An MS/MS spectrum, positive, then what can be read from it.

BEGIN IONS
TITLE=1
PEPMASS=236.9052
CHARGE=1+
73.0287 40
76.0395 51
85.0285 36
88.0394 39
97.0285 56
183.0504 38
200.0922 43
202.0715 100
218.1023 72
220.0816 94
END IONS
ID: No formula scored well. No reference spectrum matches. RT = 15 s
